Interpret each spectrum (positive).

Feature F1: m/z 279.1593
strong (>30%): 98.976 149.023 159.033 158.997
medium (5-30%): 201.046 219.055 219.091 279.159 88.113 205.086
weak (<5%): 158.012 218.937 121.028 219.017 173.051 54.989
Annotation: Probably not a sample metabolite as such: calcium adduct ion, CaC10H27N2O4+. (p = 0.73). Elutes at 11.4 min.

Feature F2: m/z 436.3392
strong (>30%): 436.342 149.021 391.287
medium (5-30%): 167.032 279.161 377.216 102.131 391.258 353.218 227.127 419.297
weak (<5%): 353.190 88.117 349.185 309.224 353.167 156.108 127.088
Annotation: Tentative composition C26H46NO4+. A better scan would help confirm this. Elutes at 11.4 min.

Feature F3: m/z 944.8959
strong (>30%): 944.896 647.632 645.617
medium (5-30%): 671.633 927.871 601.517 673.649
weak (<5%): 575.503 603.530
Annotation: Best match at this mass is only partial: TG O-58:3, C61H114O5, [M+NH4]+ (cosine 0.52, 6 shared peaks). Formula: undetermined. Precursor loses NH3 to 927.871. Elutes at 11.5 min.

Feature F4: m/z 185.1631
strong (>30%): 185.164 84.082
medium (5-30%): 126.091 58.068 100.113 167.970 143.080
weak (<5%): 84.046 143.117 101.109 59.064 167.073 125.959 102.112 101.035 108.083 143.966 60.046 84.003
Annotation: Tentative composition C10H21N2O+. (p = 0.89). Elutes at 11.6 min.
Assigned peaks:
  m/z 84.046 C4H6NO+
  m/z 84.082 C5H10N+
  m/z 100.113 C6H14N+ (loss of C4H7NO)
  m/z 101.109 C5H13N2+ (loss of C5H8O)
  m/z 126.091 C7H12NO+ (loss of C3H9N)
  m/z 185.164 C10H21N2O+ (precursor)

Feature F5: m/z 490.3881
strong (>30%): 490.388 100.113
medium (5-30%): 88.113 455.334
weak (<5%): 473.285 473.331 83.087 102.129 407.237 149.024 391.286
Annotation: Likely formula C30H51NO4 ([M+H]+, ion C30H52NO4+). (p = 0.83). Elutes at 12.3 min.
Assigned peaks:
  m/z 88.113 C5H14N+
  m/z 100.113 C6H14N+
  m/z 149.024 C8H5O3+
  m/z 490.388 C30H52NO4+ (precursor)

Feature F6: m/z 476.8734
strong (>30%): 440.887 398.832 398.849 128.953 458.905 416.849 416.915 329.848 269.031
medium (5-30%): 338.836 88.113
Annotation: Likely inorganic or metal-containing ion. (p = 0.65). Elutes at 12.4 min.

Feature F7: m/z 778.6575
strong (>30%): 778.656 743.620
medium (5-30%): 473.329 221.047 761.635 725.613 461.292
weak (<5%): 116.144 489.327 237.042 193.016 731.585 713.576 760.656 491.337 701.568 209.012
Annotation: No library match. Formula: undetermined. Precursor loses NH3 to 761.635. By mass alone: 116.144 C7H18N+. Elutes at 12.5 min.

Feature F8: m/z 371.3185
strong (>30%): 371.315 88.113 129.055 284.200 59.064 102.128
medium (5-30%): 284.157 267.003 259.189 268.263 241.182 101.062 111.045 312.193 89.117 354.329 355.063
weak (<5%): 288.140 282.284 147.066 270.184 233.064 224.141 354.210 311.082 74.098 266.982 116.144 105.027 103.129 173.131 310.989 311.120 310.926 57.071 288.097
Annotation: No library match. Formula: undetermined. By mass alone: 111.045 C6H7O2+, 102.128 C6H16N+, 88.113 C5H14N+. Elutes at 12.7 min.

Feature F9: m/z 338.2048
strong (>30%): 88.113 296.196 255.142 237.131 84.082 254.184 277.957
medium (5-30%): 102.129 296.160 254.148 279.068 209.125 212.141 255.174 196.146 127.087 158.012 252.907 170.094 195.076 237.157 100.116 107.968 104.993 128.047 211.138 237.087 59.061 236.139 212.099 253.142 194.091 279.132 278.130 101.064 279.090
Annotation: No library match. Formula: undetermined. Precursor loses C2H2O to 296.196, C3H6 to 296.160. By mass alone: 102.129 C6H16N+, 88.113 C5H14N+, 84.082 C5H10N+, 59.061 C2H7N2+. Elutes at 12.8 min.

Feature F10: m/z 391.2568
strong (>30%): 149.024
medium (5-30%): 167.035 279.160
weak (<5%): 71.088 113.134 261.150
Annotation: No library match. Formula candidates: C22H35N2O4+, score 0.20. Elutes at 13.6 min.

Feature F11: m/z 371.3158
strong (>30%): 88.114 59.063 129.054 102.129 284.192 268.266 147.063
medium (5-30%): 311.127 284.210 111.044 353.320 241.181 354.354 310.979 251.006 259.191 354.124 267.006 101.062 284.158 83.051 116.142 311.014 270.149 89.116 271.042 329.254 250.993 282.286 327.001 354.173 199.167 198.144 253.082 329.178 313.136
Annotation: Tentative composition C22H43O4+. A better scan would help confirm this. Elutes at 13.7 min.

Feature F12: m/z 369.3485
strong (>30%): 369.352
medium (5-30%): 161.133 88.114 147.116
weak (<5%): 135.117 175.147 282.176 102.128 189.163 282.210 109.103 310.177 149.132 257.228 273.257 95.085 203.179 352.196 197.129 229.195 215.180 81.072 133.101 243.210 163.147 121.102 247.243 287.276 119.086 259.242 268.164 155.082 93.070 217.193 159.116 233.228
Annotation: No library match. Formula: undetermined. By mass alone: 161.133 C12H17+, 135.117 C10H15+, 121.102 C9H13+, 119.086 C9H11+, 102.128 C6H16N+, 95.085 C7H11+, 93.070 C7H9+. Elutes at 14.1 min.

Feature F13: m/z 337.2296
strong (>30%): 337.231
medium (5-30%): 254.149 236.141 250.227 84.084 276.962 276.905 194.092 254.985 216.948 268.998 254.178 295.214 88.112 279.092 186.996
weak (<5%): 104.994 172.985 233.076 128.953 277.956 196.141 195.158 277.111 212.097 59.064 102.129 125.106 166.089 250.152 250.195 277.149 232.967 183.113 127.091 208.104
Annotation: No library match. Formula: undetermined. By mass alone: 102.129 C6H16N+, 88.112 C5H14N+. Elutes at 14.3 min.

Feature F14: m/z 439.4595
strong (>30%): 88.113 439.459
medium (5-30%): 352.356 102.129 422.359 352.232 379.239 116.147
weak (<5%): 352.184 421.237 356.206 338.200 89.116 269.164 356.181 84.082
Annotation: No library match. Formula: undetermined. By mass alone: 102.129 C6H16N+, 88.113 C5H14N+. Elutes at 14.4 min.

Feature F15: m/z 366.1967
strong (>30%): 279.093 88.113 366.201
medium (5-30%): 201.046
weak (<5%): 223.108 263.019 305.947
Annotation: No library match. Formula candidates: C25H24N3+, score 0.62. Assuming C25H24N3+: peaks explained: 279.093 C20H11N2+, 88.113 C5H14N+. Elutes at 14.5 min.

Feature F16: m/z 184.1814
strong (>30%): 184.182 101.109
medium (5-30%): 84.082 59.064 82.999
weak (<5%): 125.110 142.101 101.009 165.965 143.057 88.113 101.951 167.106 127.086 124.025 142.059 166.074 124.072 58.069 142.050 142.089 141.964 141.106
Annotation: Tentative composition C10H22N3+. The call may need more than this one scan. (p = 0.65). Elutes at 14.7 min.
Assigned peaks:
  m/z 88.113 C5H14N+ (loss of C5H8N2)
  m/z 101.109 C5H13N2+ (loss of C5H9N)
  m/z 184.182 C10H22N3+ (precursor)

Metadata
Organism or sample type: Homo sapiens
Study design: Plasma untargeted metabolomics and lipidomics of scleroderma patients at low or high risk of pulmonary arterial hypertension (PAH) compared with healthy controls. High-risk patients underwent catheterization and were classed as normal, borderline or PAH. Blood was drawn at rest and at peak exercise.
Run details: clinical group: scleroderma with PAH; method: reversed-phase LC-MS, positive mode, QTOF; material: plasma; treatment: peak exercise
Dataset: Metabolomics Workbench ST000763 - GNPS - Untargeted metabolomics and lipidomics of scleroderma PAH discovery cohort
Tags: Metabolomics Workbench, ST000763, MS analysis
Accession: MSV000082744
